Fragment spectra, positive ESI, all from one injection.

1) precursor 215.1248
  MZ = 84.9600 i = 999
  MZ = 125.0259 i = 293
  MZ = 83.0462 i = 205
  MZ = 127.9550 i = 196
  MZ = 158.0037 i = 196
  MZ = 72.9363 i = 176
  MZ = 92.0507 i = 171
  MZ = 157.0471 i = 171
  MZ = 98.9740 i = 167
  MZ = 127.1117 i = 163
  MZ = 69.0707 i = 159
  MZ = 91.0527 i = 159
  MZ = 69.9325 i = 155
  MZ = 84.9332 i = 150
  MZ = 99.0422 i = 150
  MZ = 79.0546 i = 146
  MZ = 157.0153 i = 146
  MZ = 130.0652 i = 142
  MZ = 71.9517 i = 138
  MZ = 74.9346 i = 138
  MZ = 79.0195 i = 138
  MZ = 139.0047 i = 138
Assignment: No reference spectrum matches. No formula scored well. RT = 0.4 min

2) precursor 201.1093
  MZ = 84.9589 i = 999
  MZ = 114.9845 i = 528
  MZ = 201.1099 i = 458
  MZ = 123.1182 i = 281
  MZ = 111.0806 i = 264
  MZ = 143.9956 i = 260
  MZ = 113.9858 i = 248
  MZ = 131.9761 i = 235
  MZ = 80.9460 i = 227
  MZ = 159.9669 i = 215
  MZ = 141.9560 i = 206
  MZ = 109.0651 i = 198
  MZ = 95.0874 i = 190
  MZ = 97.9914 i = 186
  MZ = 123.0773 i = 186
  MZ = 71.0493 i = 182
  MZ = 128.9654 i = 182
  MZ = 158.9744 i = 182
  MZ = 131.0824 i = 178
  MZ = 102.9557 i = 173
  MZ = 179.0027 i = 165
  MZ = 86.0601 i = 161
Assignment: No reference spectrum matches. No formula scored well. RT = 0.5 min

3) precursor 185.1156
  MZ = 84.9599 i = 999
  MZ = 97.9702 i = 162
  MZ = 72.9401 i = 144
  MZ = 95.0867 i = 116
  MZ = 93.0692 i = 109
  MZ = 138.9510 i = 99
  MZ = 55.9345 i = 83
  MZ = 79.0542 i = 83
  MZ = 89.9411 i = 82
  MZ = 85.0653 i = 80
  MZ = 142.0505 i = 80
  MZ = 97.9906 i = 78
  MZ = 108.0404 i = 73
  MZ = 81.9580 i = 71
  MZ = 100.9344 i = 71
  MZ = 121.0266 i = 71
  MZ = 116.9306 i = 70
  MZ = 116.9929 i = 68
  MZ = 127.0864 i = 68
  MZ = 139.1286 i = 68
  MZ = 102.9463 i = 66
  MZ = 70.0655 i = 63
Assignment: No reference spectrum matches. No formula scored well. Fragments with one fitting formula: 93.0692 C7H9+, 79.0542 C6H7+. RT = 0.4 min

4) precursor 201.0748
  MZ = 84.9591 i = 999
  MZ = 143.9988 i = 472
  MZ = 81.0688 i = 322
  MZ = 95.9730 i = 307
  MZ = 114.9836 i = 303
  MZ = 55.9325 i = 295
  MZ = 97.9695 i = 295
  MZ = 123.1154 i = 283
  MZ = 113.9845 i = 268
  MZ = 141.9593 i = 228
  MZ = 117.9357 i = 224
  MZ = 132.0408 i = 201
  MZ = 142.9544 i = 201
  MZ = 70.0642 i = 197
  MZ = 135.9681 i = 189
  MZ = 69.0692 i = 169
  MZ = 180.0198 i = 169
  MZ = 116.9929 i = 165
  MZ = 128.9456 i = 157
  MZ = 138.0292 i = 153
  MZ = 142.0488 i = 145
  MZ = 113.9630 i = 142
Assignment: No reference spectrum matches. No formula scored well. Fragments with one fitting formula: 70.0642 C4H8N+, 69.0692 C5H9+. Commonly read as 70.0642 (proline immonium), though other structures fit. RT = 0.5 min

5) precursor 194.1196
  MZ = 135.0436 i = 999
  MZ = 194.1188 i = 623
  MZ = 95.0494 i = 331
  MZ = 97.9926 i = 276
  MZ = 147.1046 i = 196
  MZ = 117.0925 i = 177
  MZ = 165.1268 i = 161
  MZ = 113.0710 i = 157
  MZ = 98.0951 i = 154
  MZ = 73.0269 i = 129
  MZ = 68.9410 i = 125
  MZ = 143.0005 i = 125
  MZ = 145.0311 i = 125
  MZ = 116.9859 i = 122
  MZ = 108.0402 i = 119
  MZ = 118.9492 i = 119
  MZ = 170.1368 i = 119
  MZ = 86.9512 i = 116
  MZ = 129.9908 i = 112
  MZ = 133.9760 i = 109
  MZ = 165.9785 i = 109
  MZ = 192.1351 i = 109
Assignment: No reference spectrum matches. No formula scored well. RT = 0.4 min

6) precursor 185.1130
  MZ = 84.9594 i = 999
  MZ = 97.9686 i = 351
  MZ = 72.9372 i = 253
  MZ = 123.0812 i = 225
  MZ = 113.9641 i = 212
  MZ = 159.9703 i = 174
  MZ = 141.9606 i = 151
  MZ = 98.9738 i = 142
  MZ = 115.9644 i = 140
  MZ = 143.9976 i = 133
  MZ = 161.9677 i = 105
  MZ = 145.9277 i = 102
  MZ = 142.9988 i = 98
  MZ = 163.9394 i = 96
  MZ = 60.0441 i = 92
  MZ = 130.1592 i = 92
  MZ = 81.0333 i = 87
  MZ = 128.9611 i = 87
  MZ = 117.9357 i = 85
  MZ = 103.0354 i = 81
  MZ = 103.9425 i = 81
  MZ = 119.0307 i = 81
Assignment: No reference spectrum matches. No formula scored well. RT = 0.4 min

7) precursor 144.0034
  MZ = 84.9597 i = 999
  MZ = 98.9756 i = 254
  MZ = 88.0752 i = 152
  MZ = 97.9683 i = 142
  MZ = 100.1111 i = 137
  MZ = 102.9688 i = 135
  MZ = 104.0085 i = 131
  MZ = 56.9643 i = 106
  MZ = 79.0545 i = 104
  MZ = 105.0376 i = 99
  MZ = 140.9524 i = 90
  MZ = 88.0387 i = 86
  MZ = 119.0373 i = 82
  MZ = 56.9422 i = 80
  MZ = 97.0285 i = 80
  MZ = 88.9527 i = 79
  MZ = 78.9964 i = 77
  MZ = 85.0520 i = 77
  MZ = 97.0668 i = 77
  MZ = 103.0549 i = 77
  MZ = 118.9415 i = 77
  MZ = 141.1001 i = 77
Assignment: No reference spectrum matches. No formula scored well. RT = 0.4 min

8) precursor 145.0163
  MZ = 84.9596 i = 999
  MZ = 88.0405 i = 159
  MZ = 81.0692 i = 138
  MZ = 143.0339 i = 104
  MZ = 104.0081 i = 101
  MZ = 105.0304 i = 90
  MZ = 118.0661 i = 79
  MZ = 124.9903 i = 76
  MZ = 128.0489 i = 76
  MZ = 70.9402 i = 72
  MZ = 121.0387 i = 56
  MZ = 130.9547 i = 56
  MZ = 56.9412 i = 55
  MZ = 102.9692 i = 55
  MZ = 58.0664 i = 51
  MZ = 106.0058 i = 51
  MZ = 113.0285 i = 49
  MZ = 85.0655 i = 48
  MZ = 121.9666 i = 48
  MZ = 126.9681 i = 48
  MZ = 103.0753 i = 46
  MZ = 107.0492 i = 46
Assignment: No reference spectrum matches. No formula scored well. RT = 0.5 min

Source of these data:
Organism: Pseudomonas psychrophila
Study design: Pseudomonas psychrophila JB418 was grown on 10% cheese curd agar and extracted with acetonitrile for LC-MS/MS. Individual biological replicates, a pooled replicate, medium controls and solvent blanks were analysed.
Preparation in this study: Culture on 10% cheese curd agar 3 days, acetonitrile extraction with sonication 1 h, dried, redissolved in methanol; UPLC C18, water/ACN 0.1% formic acid gradient 10-100% B; Bruker compact or Impact II qTOF.
Method: Bruker Impact II qTOF, 100% methanol
Extract: acetonitrile
Strain: JB418
Medium: 10% cheese curd agar
Title: 20200311 Pseudomonas psychrophila sp JB418 MS2
Keywords: Pseudomonas psychrophila
Repository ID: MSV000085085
